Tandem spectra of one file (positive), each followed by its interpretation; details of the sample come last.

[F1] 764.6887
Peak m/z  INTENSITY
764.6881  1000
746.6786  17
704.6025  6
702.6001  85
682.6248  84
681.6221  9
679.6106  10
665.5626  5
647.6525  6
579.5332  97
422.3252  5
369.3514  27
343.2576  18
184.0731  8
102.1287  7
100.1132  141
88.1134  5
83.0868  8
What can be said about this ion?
Neutral losses: H2O to 746.6786. Small ions: 102.1287 C6H16N+, 100.1132 C6H14N+, 83.0868 C6H11+. Observed at 9.2 min.

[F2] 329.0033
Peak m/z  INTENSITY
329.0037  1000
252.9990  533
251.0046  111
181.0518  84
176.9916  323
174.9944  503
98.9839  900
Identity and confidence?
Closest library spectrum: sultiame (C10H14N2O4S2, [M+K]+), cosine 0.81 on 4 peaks; too weak to name it. Observed at 11.0 min.

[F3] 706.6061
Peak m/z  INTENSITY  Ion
706.5989  232
689.5859  70  C47H77O3+
688.6647  92
671.5848  163
671.5643  152
641.6178  34
629.5272  100  C44H69O2+
591.5845  57  C43H75+
369.3506  1000  C27H45+
367.3334  541
257.2303  61
255.2094  43  C19H27+
243.2148  31
184.0755  94  C12H10NO+
159.1184  32
147.1174  40  C11H15+
Identity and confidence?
Probably CE 20:4;O, C47H76O3, as [M+NH4]+. Confidence 0.90. Observed at 9.2 min.

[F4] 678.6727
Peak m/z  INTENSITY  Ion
678.6721  1000  precursor
660.6633  663  C44H86NO2+
642.6539  39  C44H84NO+
580.5376  113
369.3503  60  C27H45+
368.3860  28
310.3099  34  C20H40NO+
264.2689  36  C18H34N+
Best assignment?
A weak lead: Cer 44:1;O2, C44H87NO3, [M+H]+. Confidence 0.57. Observed at 9.1 min.

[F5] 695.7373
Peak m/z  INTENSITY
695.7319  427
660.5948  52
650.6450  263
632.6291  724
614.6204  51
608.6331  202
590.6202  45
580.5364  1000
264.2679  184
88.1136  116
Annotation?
Likely inorganic or metal-containing ion. Confidence 0.80. Observed at 8.9 min.

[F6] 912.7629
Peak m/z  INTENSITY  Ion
912.7669  1000  precursor
895.7365  100  C57H99O7+
877.7324  13  C57H97O6+
627.5310  11
625.5179  40  C41H69O4+
613.4802  28  C39H65O5+
603.5325  286  C39H71O4+
601.5169  223  C39H69O4+
599.5004  34  C39H67O4+
577.5160  61
575.5030  23  C37H67O4+
339.2891  13  C21H39O3+
100.1122  10
88.1131  14
88.0769  14
Annotation?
Tentative composition C57H102NO7+. Observed at 9.8 min.

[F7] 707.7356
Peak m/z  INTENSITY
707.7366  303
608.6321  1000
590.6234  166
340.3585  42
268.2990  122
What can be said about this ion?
Tentative formulas, best first: C46H95N2O2+ (85% of fragment height). Observed at 8.8 min.

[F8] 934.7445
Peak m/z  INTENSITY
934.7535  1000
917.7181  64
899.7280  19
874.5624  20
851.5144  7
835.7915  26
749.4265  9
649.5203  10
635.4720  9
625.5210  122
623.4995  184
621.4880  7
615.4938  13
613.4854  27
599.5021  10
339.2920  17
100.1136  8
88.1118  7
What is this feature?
Tentative composition C59H100NO7+. Observed at 9.5 min.

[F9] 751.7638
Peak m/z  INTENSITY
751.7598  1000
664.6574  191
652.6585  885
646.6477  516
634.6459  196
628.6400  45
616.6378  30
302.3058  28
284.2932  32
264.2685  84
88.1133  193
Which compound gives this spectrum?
Small ions: 88.1133 C5H14N+. Tentative formulas, best first: C48H99N2O3+ (57% of fragment height). Observed at 9.1 min.

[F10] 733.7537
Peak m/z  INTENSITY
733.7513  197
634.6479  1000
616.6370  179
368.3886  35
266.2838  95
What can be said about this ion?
Tentative formulas, best first: C48H97N2O2+ (100% of fragment height). Observed at 8.9 min.

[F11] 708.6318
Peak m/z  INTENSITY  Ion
708.6258  1000  precursor
690.7009  20
673.5910  126  C47H77O2+
667.2246  16
663.5715  37  C45H75O3+
663.4486  27
648.5953  16
593.5320  32  C41H69O2+
369.3508  514  C27H45+
367.3344  34  C27H43+
295.2263  86  C18H31O3+
277.2151  30  C18H29O2+
88.1125  37
59.0624  21
Best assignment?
[M+NH4]+ of C47H78O3; a weak lead is CCCCCc1oc(CCCCCCCCC(=O)OC2CCC3(C)C(=CCC4C3CCC3(C)C(C(C)CCCC(C)C)CCC43)C2)c(C)c1C or something close to it. Class: Steroids and steroid derivatives. Confidence 0.52. Observed at 9.4 min.
Chance of each structure for C47H78O3 [M+NH4]+: 0.06 CCCCCc1oc(CCCCCCCCC(=O)OC2CCC3(C)C(=CCC4C3CCC3(C)C(C(C)CCCC(C)C)CCC43)C2)c(C)c1C | 0.06 CCCCCCc1cc(C)c(CCCCCCCCC(=O)OC2CCC3(C)C(=CCC4C3CCC3(C)C(C(C)CCCC(C)C)CCC43)C2)o1 | 0.04 CCCc1oc(CCCCCCCCCCC(=O)OC2CCC3(C)C(=CCC4C3CCC3(C)C(C(C)CCCC(C)C)CCC43)C2)c(C)c1C | 0.84 none of these

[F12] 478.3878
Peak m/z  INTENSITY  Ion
478.3868  832  precursor
88.1134  1000  C5H14N+
88.0768  164  C4H10NO+
Which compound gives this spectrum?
Tentative composition C29H52NO4+. Class: Steroids and steroid derivatives. Confidence 0.66. Observed at 8.8 min.

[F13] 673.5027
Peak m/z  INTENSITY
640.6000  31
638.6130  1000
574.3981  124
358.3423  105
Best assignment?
Likely inorganic or metal-containing ion. This scan alone may not settle the call. Confidence 0.77. Observed at 9.2 min.

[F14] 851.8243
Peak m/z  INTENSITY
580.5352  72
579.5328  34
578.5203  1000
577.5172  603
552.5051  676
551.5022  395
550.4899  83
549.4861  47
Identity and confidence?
Tentative composition C54H108NO5+. The selected precursor is its M+1 isotope peak. Observed at 10.5 min.

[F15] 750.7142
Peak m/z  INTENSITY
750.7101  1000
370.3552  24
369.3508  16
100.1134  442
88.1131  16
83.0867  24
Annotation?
Small ions: 100.1134 C6H14N+, 83.0867 C6H11+. Observed at 10.9 min.

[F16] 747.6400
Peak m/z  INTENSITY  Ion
711.5361  36
703.6014  60  C48H79O3+
687.6376  389
687.5634  72
681.6165  462  C46H81O3+
681.5555  36
680.6108  48
648.6909  46
648.6540  116
641.6089  35
630.6591  34
185.0772  37
184.0726  169
90.0790  35
89.1164  70
89.0809  211
88.1135  260
88.0761  1000  C4H10NO+
What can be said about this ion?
Tentative composition C49H83N2O3+. This ion alone may not settle the call. Confidence 0.75. Observed at 9.2 min.

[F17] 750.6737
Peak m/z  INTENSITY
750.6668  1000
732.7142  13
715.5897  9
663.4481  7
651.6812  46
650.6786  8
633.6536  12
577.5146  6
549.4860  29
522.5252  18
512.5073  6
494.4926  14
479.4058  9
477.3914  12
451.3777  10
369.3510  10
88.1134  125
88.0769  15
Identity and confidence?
Small ions: 88.1134 C5H14N+, 88.0769 C4H10NO+. Observed at 9.4 min.

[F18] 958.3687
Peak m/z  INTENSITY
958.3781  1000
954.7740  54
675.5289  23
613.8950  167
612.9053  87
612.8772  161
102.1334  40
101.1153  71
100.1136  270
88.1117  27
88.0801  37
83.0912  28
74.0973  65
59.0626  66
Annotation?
Small ions: 88.1117 C5H14N+, 74.0973 C4H12N+. Observed at 10.4 min.

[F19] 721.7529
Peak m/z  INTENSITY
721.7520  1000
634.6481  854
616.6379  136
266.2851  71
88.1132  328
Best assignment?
Small ions: 88.1132 C5H14N+. Tentative formulas, best first: C47H97N2O2+ (69% of fragment height). Observed at 8.9 min.

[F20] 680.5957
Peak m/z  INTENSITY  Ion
680.5996  141  precursor
663.5648  210
663.4533  153
607.3829  61
551.3238  38
369.3507  1000  C27H45+
295.2245  67
Best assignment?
[M+NH4]+ of C45H74O3; a weak lead is CCCc1oc(CCCCCCCCC(=O)OC2CCC3(C)C(=CCC4C3CCC3(C)C(C(C)CCCC(C)C)CCC43)C2)c(C)c1C or something close to it. Class: Steroids and steroid derivatives. Confidence 0.52. Observed at 9.9 min.

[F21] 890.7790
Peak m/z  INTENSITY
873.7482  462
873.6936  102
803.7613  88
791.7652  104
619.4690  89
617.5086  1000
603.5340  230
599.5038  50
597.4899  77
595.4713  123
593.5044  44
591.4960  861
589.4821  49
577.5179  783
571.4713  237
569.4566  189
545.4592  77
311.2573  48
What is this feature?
Composition C55H104NO7+; not identified further. Observed at 9.5 min.

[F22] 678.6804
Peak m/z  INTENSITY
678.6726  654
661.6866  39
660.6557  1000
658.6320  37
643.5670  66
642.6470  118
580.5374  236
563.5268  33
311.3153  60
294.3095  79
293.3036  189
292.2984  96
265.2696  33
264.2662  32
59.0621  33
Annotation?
Likely inorganic or metal-containing ion. This scan alone may not settle the call. Confidence 0.76. Observed at 8.8 min.

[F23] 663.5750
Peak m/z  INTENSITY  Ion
663.5671  1000  precursor
607.4052  147
607.3750  63
576.3917  68
551.3235  204
495.2620  186
439.2039  67
383.1433  51
369.3502  845  C27H45+
295.2239  122
243.2100  38  C18H27+
147.1181  27
What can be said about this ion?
Tentative composition C45H75O3+. Confidence 0.59. Observed at 9.9 min.

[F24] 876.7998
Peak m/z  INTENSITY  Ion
873.9165  66
620.4800  55
598.4897  54
100.1134  1000
83.0867  72  C6H11+
74.0985  59
What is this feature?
Tentative composition C55H106NO6+. This scan alone may not settle the call. Confidence 0.79. Observed at 10.0 min.

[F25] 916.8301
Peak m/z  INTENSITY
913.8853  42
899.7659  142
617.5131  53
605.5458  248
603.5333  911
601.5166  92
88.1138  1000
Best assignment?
Composition C58H110NO6+; not identified further. This scan alone may not settle the call. Observed at 10.1 min.

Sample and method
Sample origin: Homo sapiens
Run details: material: plasma; clinical group: scleroderma with PAH; treatment: rest; method: reversed-phase LC-MS, positive mode, QTOF
Project: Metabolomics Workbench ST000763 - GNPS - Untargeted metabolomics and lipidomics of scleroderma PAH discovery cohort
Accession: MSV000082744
